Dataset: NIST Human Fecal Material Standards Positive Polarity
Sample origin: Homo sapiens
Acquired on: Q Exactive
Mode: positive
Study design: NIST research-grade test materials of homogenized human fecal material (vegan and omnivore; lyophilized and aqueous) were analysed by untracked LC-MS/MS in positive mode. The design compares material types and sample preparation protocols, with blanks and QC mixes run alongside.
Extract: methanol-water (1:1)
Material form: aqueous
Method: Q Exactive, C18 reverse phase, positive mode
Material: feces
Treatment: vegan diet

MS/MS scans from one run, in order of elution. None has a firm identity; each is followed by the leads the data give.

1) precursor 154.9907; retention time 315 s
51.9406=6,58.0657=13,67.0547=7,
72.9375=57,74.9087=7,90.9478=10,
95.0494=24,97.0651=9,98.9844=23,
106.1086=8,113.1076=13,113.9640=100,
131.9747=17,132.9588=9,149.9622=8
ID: Likely iron adduct ion: FeC4H7N2O+. Estimated probability 0.96.

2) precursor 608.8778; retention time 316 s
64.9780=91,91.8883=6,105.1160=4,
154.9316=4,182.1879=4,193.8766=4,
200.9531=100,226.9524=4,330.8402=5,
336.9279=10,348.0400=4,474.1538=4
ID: Reads as inorganic or metal-containing ion. Estimated probability 0.80.

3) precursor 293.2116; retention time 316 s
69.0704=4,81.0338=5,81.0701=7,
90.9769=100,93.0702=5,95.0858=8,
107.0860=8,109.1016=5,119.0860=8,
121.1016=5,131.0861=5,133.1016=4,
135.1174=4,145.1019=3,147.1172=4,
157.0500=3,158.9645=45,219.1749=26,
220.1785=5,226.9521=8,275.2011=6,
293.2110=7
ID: The ion is C18H29O3+. Some main peaks are unassigned, so the spectrum may be mixed.

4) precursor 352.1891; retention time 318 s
72.0812=5 (C4H10N+),80.9482=4,89.0599=4,
90.9769=3,93.0700=3 (C7H9+),95.0858=8 (C7H11+),
105.0705=4 (C8H9+),107.0858=6 (C8H11+),109.1018=3 (C8H13+),
121.0654=4 (C8H9O+),121.1016=4 (C9H13+),126.0919=6 (C7H12NO+),
133.1016=3 (C10H13+),161.1329=3 (C12H17+),175.0756=3 (C11H11O2+),
193.1231=3 (C12H17O2+),216.9230=4,237.0543=4,
259.0651=3,299.2016=3 (C20H27O2+ loss of NNaO),302.8484=3,
352.1892=100 (C20H27NNaO3+ precursor)
ID: [M+Na]+ of C20H27NO3; best candidate, uncertain: Piperamide-C9:1, O=C(CCCCCCC=Cc1ccc2c(c1)OCO2)N1CCCC1. This ion alone may not settle the call. Estimated probability 0.61.

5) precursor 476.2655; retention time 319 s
89.0600=12,91.8887=4,95.0858=4 (C7H11+),
95.8706=3,104.9563=3,107.0859=4,
109.1017=5 (C8H13+),119.0859=4 (C9H11+),123.0810=3,
126.1622=3,128.8317=3,133.0652=5 (C9H9O+),
133.0863=5,165.0915=17 (C10H13O2+),176.9926=7,
193.0868=100 (C11H13O3+),194.0901=10,222.8775=3,
341.2068=39,342.2096=4,425.4730=4,
462.6863=3
ID: C26H38NO7+; most likely C26H34O7 as [M+NH4]+. No structure assigned. Estimated probability 0.84.

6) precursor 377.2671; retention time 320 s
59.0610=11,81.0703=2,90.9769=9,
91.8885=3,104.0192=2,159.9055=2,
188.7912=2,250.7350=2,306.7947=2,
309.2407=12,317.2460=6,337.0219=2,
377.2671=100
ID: Best ion formula, uncertain: C21H38NaO4+. A better scan would help confirm this.

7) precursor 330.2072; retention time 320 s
55.0549=2,57.0705=3,69.0703=2,
70.0656=10 (C4H8N+),72.0812=48 (C4H10N+),73.0845=3,
74.0969=11 (C4H12N+),84.0811=5 (C5H10N+),86.0968=2,
95.0858=3,98.0603=13 (C5H8NO+),109.1016=2,
135.0446=100 (C8H7O2+),136.0481=6,145.0654=2,
149.0603=3,161.0600=2,177.0916=2,
208.1705=5 (C13H22NO+),229.1230=7 (C15H17O2+),241.1226=2,
330.2072=41 (C20H28NO3+ precursor)
ID: [M+H]+ of C20H27NO3; best candidate, uncertain: Piperamide-C9:1, O=C(CCCCCCC=Cc1ccc2c(c1)OCO2)N1CCCC1. Likely class: Benzodioxoles. Estimated probability 0.66.
Possible structures for C20H27NO3 [M+H]+ (probability): Piperamide-C9:1, O=C(CCCCCCC=Cc1ccc2c(c1)OCO2)N1CCCC1, p=66% | not listed, p=34%

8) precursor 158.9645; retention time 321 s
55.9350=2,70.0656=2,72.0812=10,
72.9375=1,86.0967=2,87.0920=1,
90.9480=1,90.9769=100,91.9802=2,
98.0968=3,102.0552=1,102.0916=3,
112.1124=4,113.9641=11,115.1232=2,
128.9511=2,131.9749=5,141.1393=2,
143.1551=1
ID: Reads as inorganic or metal-containing ion. A better scan would help confirm this. Estimated probability 0.78.

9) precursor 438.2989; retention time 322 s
55.0549=6 (C4H7+),59.0498=8 (C3H7O+),69.0704=6 (C5H9+),
70.0656=6 (C4H8N+),84.0810=11 (C5H10N+),93.0701=6 (C7H9+),
95.0857=13 (C7H11+),109.1016=8 (C8H13+),121.1015=6 (C9H13+),
131.0707=6 (C6H11O3+),133.0868=8,151.0760=7 (C9H11O2+),
155.0109=9 (C3H8O5P+),160.9327=6,165.0915=6 (C10H13O2+),
201.1652=7 (C15H21+),266.2849=100 (C18H36N+),267.2885=23,
284.2958=37 (C18H38NO+),305.8461=7,420.2886=10 (C21H43NO5P+ loss of H2O),
438.2994=17 (C21H45NO6P+ precursor)
ID: C21H45NO6P+; most likely C21H44NO6P as [M+H]+. No structure assigned. Estimated probability 0.89.
Possible structures for C21H44NO6P [M+H]+ (probability): CCCCCCCCCCCCCC=CCC(N)COP(=O)(O)OCC(O)CO (in silico), p=9% | CCCCCCCCCCCCCCC=CNCCOP(=O)(O)OCC(O)CO (in silico), p=3% | not listed, p=88%

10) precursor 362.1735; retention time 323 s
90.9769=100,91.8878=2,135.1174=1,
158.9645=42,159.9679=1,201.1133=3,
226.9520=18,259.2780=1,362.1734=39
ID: The ion is C21H25NNaO3+. This ion alone may not settle the call. Some main peaks are unassigned, so the spectrum may be mixed.

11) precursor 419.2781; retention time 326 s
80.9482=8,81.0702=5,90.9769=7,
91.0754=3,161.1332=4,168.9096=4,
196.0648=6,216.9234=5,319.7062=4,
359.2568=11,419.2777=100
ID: The ion is C23H40NaO5+. A better scan would help confirm this.

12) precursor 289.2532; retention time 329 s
69.0703=27 (C5H9+),71.0860=42 (C5H11+),81.0702=67 (C6H9+),
90.9769=36,93.0702=34 (C7H9+),95.0858=75 (C7H11+),
99.0807=32 (C6H11O+),105.0702=25 (C8H9+),107.0858=56 (C8H11+),
109.1016=63 (C8H13+),119.0861=34 (C9H11+),121.1017=66 (C9H13+),
123.1172=40 (C9H15+),135.1174=38 (C10H15+),147.1178=32 (C11H15+),
149.1330=62 (C11H17+),161.1328=35 (C12H17+),163.1484=29 (C12H19+),
177.0552=100,231.2113=34 (C17H27+ loss of C3H6O),271.2422=56 (C20H31+ loss of H2O),
289.2532=89 (C20H33O+ precursor)
ID: The ion is C20H33O+. Estimated probability 1.00.

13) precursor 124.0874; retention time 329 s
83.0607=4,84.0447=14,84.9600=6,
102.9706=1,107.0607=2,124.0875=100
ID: Best ion formula, uncertain: C6H10N3+.

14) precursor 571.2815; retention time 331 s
69.0703=23 (C5H9+),84.0811=17 (C5H10N+),86.0967=100 (C5H12N+),
112.0761=89 (C6H10NO+),135.0445=17 (C8H7O2+),140.1079=16 (C8H14NO+),
149.0241=12 (C8H5O3+),166.0870=19 (C9H12NO2+),166.1234=11 (C10H16NO+),
192.1026=64 (C11H14NO2+),201.0556=39 (C12H9O3+),225.0550=22 (C14H9O3+),
251.0709=22 (C16H11O3+),255.0658=17 (C15H11O4+),310.1444=26 (C19H20NO3+),
336.1602=26 (C21H22NO3+),338.1393=24 (C20H20NO4+),373.1080=30 (C23H17O5+),
401.1027=18 (C24H17O6+),458.1978=10 (C28H28NO5+),486.1922=64 (C29H28NO6+ loss of C5H11N),
487.1948=17
ID: [M+H]+ of C34H38N2O6; a weak lead is O=C(C=CC1C(C(=O)N2CCCCC2)C(C=Cc2ccc3c(c2)OCO3)C1c1ccc2c(c1)OCO2)N1CCCCC1 or something close to it. Likely class: Benzodioxoles. Estimated probability 0.52.
Possible structures for C34H38N2O6 [M+H]+ (probability): O=C(C1C=CC(c2ccc3c(c2)OCO3)C(C=Cc2ccc3c(c2)OCO3)C1C(=O)N1CCCCC1)N1CCCCC1, p=14% | O=C(C1C=CC(c2ccc3c(c2)OCO3)C(C(=O)N2CCCCC2)C1C=Cc1ccc2c(c1)OCO2)N1CCCCC1, p=5% | O=C(C=CC1C(C(=O)N2CCCCC2)C(C=Cc2ccc3c(c2)OCO3)C1c1ccc2c(c1)OCO2)N1CCCCC1, p=3% | O=C(C=CC1C(C(=O)N2CCCCC2)C=CC(c2ccc3c(c2)OCO3)C1c1ccc2c(c1)OCO2)N1CCCCC1, p=3% | not listed, p=75%

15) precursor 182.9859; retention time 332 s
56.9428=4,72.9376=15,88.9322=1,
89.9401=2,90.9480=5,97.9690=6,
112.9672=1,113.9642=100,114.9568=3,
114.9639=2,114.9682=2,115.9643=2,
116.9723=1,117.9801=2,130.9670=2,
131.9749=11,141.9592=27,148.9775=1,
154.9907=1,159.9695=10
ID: Reads as inorganic or metal-containing ion. Estimated probability 0.80.
